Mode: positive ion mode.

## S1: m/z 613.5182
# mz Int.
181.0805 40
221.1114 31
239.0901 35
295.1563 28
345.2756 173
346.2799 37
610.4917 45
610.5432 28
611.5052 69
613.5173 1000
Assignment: Best ion formula, uncertain: C40H69O4+. This scan alone may not settle the call. Observed at 9.2 min.

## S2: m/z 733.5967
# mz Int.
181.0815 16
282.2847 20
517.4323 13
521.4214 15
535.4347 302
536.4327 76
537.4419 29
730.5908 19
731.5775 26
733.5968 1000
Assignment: Best ion formula, uncertain: C45H81O7+. Another ion of the same compound would help confirm this. Confidence 0.55. Observed at 9.2 min.
Peak assignments: 535.4347 C33H59O5+ | 733.5968 C45H81O7+ (precursor)

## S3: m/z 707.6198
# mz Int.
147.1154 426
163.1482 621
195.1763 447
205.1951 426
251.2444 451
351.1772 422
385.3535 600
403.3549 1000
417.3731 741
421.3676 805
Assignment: Ion formula C44H83O6+; adduct and structure open. Another ion of the same compound would help confirm this. Observed at 9.4 min.

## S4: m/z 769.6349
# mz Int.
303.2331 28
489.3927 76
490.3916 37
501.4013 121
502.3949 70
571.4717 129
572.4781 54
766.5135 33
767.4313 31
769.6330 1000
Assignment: Best ion formula, uncertain: C49H85O6+. Observed at 10.0 min.

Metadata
MS platform: maXis
Preparation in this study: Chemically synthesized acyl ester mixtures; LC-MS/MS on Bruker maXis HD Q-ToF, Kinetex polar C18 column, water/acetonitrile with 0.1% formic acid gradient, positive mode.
Study design: Synthetic mixtures of acyl esters were made by esterification with fatty acids of different chain lengths and analysed by LC-MS/MS to create reference MS/MS spectra. These spectra support reverse metabolomics searches of public data. No biological comparison is designed.
Sample: run type: standard; material: synthetic acyl ester mixture with fatty acid C12:1; method: LC-MS/MS, maXis Q-ToF, positive mode
Study: Synthetic mixtures of acyl esters
